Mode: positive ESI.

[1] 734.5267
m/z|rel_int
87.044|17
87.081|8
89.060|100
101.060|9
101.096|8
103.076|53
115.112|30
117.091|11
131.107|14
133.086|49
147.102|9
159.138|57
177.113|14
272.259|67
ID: Ion formula probably C35H76NO14+. Class: Organooxygen compounds. Estimated probability 0.78. tR 9.2 min.
Annotated peaks: 87.044 = C4H7O2+ | 87.081 = C5H11O+ | 89.060 = C4H9O2+ | 101.060 = C5H9O2+ | 101.096 = C6H13O+ | 103.076 = C5H11O2+ | 115.112 = C7H15O+ | 117.091 = C6H13O2+ | 131.107 = C7H15O2+ | 147.102 = C7H15O3+ | 159.138 = C9H19O2+ | 177.113 = C8H17O4+ | 272.259 = C16H34NO2+

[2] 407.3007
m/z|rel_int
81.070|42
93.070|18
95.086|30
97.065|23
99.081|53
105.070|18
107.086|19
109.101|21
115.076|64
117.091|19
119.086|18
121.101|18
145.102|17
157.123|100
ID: Likely formula C21H42O7 ([M+H]+, ion C21H43O7+). Estimated probability 0.74. tR 9.1 min.
Annotated peaks: 81.070 = C6H9+ | 93.070 = C7H9+ | 95.086 = C7H11+ | 97.065 = C6H9O+ | 99.081 = C6H11O+ | 105.070 = C8H9+ | 107.086 = C8H11+ | 109.101 = C8H13+ | 115.076 = C6H11O2+ | 117.091 = C6H13O2+ | 119.086 = C9H11+ | 121.101 = C9H13+ | 145.102 = C11H13+ | 157.123 = C9H17O2+
Chance of each structure for C21H42O7 [M+H]+: C=CCOCC(C)OCC(C)OCC(C)OCC(C)OCC(C)OCC(C)O: 46% | none of these: 54%

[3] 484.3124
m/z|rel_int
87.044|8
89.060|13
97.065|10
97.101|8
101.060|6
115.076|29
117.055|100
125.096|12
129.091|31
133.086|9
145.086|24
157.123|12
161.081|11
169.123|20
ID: Likely formula C22H42O10 ([M+NH4]+, ion C22H46NO10+). Estimated probability 0.71. tR 9.1 min.
Annotated peaks: 87.044 = C4H7O2+ | 89.060 = C4H9O2+ | 97.065 = C6H9O+ | 97.101 = C7H13+ | 101.060 = C5H9O2+ | 115.076 = C6H11O2+ | 117.055 = C5H9O3+ | 125.096 = C8H13O+ | 129.091 = C7H13O2+ | 145.086 = C7H13O3+ | 157.123 = C9H17O2+ | 161.081 = C7H13O4+ | 169.123 = C10H17O2+

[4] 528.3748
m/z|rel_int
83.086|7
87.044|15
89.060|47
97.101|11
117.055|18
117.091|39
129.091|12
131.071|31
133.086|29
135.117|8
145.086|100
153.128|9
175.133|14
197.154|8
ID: Likely formula C25H50O10 ([M+NH4]+, ion C25H54NO10+). Estimated probability 0.79. tR 9.0 min.
Annotated peaks: 83.086 = C6H11+ | 87.044 = C4H7O2+ | 89.060 = C4H9O2+ | 97.101 = C7H13+ | 117.055 = C5H9O3+ | 117.091 = C6H13O2+ | 129.091 = C7H13O2+ | 131.071 = C6H11O3+ | 135.117 = C10H15+ | 145.086 = C7H13O3+ | 153.128 = C10H17O+ | 175.133 = C9H19O3+ | 197.154 = C12H21O2+

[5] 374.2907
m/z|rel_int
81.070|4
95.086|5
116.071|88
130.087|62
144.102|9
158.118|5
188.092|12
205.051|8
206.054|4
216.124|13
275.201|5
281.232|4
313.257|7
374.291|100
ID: Likely formula C20H40NO5 ([M]+, ion C20H40NO5+). Class: Carboxylic acids and derivatives. Estimated probability 0.84. tR 9.3 min.
Annotated peaks: 81.070 = C6H9+ | 95.086 = C7H11+ | 116.071 = C5H10NO2+ | 130.087 = C6H12NO2+ | 144.102 = C7H14NO2+ | 158.118 = C8H16NO2+ | 188.092 = C8H14NO4+ | 216.124 = C10H18NO4+ | 275.201 = C18H27O2+ loss of C2H13NO3 | 374.291 = precursor

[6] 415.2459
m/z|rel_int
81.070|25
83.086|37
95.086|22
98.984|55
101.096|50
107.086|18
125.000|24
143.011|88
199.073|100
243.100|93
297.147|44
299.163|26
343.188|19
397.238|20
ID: [M+H]+ of C18H39O8P; best candidate, uncertain: bis(2-butoxyethyl) 2-(3-hydroxybutoxy)ethyl phosphate, CCCCOCCOP(=O)(OCCOCCCC)OCCOCCC(C)O. Class: Organic phosphoric acids and derivatives. Estimated probability 0.56. tR 9.0 min.
Annotated peaks: 81.070 = C6H9+ | 83.086 = C6H11+ | 95.086 = C7H11+ | 98.984 = H4O4P+ | 101.096 = C6H13O+ | 107.086 = C8H11+ | 125.000 = C2H6O4P+ | 143.011 = C2H8O5P+ | 199.073 = C6H16O5P+ | 243.100 = C8H20O6P+ | 297.147 = C12H26O6P+ | 299.163 = C12H28O6P+ | 343.188 = C14H32O7P+ loss of C4H8O
Chance of each structure for C18H39O8P [M+H]+: bis(2-butoxyethyl) 2-(3-hydroxybutoxy)ethyl phosphate, CCCCOCCOP(=O)(OCCOCCCC)OCCOCCC(C)O: 56% | bis(2-butoxyethyl) 2-(4-hydroxybutoxy)ethyl phosphate, CCCCOCCOP(=O)(OCCOCCCC)OCCOCCCCO: 10% | bis(2-butoxyethyl) 2-(1-hydroxybutoxy)ethyl phosphate, CCCCOCCOP(=O)(OCCOCCCC)OCCOC(O)CCC: 5% | bis(2-butoxyethyl) 2-(2-hydroxybutoxy)ethyl phosphate, CCCCOCCOP(=O)(OCCOCCCC)OCCOCC(O)CC (in silico): 4% | none of these: 25%

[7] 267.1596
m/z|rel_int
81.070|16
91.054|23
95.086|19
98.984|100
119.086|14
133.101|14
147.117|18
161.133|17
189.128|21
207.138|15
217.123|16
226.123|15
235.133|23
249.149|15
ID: The ion is C15H23O4+. Estimated probability 1.00. tR 9.0 min.
Annotated peaks: 81.070 = C6H9+ | 91.054 = C7H7+ | 95.086 = C7H11+ | 119.086 = C9H11+ | 147.117 = C11H15+ | 161.133 = C12H17+ | 189.128 = C13H17O+ loss of C2H6O3 | 207.138 = C13H19O2+ loss of C2H4O2 | 217.123 = C14H17O2+ loss of CH6O2 | 235.133 = C14H19O3+ loss of CH4O | 249.149 = C15H21O3+ loss of H2O

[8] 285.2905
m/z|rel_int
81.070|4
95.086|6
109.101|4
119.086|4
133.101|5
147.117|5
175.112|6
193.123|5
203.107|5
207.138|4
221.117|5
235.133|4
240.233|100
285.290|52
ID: [M+H]+ of C17H36N2O; probably N-[3-(Dimethylamino)propyl]dodecanamide, CCCCCCCCCCCC(=O)NCCCN(C)C or a near isomer. Estimated probability 0.72. tR 9.2 min.
Annotated peaks: 81.070 = C6H9+ | 95.086 = C7H11+ | 109.101 = C8H13+ | 147.117 = C11H15+ | 240.233 = C15H30NO+ loss of C2H7N | 285.290 = precursor
Chance of each structure for C17H36N2O [M+H]+: N-[3-(Dimethylamino)propyl]dodecanamide, CCCCCCCCCCCC(=O)NCCCN(C)C: 72% | none of these: 28%

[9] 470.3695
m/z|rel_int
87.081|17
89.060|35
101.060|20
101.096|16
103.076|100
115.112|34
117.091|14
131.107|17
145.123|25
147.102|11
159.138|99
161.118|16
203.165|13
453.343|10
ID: Likely formula C23H48O8 ([M+NH4]+, ion C23H52NO8+). Class: Organooxygen compounds. Estimated probability 0.82. tR 9.4 min.
Annotated peaks: 87.081 = C5H11O+ | 89.060 = C4H9O2+ | 101.060 = C5H9O2+ | 101.096 = C6H13O+ | 103.076 = C5H11O2+ | 115.112 = C7H15O+ | 117.091 = C6H13O2+ | 131.107 = C7H15O2+ | 145.123 = C8H17O2+ | 147.102 = C7H15O3+ | 159.138 = C9H19O2+ | 161.118 = C8H17O3+ | 203.165 = C11H23O3+ | 453.343 = C23H49O8+ loss of NH3

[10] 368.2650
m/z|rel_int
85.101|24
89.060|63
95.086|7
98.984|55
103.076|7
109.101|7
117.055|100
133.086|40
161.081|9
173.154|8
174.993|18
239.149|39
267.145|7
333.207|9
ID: [M+NH4]+ of C17H34O7; best candidate, uncertain: CCCCCCOCCOCCOCCOCCOCC(=O)OC. Class: Carboxylic acids and derivatives. Estimated probability 0.68. tR 9.4 min.
Annotated peaks: 85.101 = C6H13+ | 89.060 = C4H9O2+ | 95.086 = C7H11+ | 103.076 = C5H11O2+ | 109.101 = C8H13+ | 117.055 = C5H9O3+ | 161.081 = C7H13O4+ | 173.154 = C10H21O2+ | 239.149 = C10H23O6+ | 267.145 = C11H23O7+
Chance of each structure for C17H34O7 [M+NH4]+: CCCCCCOCCOCCOCCOCCOCC(=O)OC: 68% | none of these: 32%

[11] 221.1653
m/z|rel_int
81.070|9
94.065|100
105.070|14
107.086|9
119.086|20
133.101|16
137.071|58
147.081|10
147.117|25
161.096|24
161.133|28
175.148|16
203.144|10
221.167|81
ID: Ranked ion formulas (unconfirmed): C13H21N2O+, score 0.77. Top candidate: [M+H]+ of C13H20N2O. Under C13H21N2O+: fragment formulas: 161.133 C12H17+, 161.096 C11H13O+, 147.117 C11H15+, 147.081 C10H11O+, 137.071 C7H9N2O+, 119.086 C9H11+, 107.086 C8H11+, 105.070 C8H9+, 94.065 C6H8N+, 81.070 C6H9+. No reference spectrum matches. tR 9.1 min.

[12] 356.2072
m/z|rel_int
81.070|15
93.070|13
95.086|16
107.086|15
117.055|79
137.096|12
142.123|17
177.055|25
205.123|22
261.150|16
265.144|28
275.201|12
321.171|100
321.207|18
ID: Likely formula C18H26O6 ([M+NH4]+, ion C18H30NO6+). Estimated probability 0.91. tR 9.1 min.
Annotated peaks: 81.070 = C6H9+ | 93.070 = C7H9+ | 95.086 = C7H11+ | 107.086 = C8H11+ | 117.055 = C5H9O3+ | 137.096 = C9H13O+ | 177.055 = C10H9O3+ | 205.123 = C13H17O2+ | 261.150 = C16H21O3+ loss of C2H9NO3 | 265.144 = C15H21O4+ loss of C3H9NO2

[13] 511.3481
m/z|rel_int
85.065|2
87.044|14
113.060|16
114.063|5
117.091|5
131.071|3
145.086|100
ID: Ion formula probably C25H51O10+. Another ion of the same compound would help confirm this. Estimated probability 0.78. tR 9.2 min.
Annotated peaks: 87.044 = C4H7O2+ | 113.060 = C6H9O2+ | 117.091 = C6H13O2+ | 145.086 = C7H13O3+

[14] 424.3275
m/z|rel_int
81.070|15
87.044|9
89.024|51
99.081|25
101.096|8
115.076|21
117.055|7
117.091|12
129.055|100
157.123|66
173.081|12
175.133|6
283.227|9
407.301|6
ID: Likely formula C21H42O7 ([M+NH4]+, ion C21H46NO7+). Estimated probability 0.79. tR 9.2 min.
Annotated peaks: 81.070 = C6H9+ | 87.044 = C4H7O2+ | 89.024 = C3H5O3+ | 99.081 = C6H11O+ | 101.096 = C6H13O+ | 115.076 = C6H11O2+ | 117.055 = C5H9O3+ | 117.091 = C6H13O2+ | 129.055 = C6H9O3+ | 157.123 = C9H17O2+ | 173.081 = C8H13O4+ | 175.133 = C9H19O3+ | 407.301 = C21H43O7+ loss of NH3
Chance of each structure for C21H42O7 [M+NH4]+: C=CCOCC(C)OCC(C)OCC(C)OCC(C)OCC(C)OCC(C)O: 41% | none of these: 59%

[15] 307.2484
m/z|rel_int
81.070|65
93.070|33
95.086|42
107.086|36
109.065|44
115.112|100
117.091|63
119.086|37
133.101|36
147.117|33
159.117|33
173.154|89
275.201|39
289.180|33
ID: Likely formula C16H34O5 ([M+H]+, ion C16H35O5+). Estimated probability 0.74. tR 9.0 min.
Annotated peaks: 81.070 = C6H9+ | 93.070 = C7H9+ | 95.086 = C7H11+ | 107.086 = C8H11+ | 109.065 = C7H9O+ | 115.112 = C7H15O+ | 117.091 = C6H13O2+ | 119.086 = C9H11+ | 147.117 = C11H15+ | 159.117 = C12H15+ | 173.154 = C10H21O2+

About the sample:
Source given for the study: environmental samples
Mass spectrometer: Q Exactive
Material: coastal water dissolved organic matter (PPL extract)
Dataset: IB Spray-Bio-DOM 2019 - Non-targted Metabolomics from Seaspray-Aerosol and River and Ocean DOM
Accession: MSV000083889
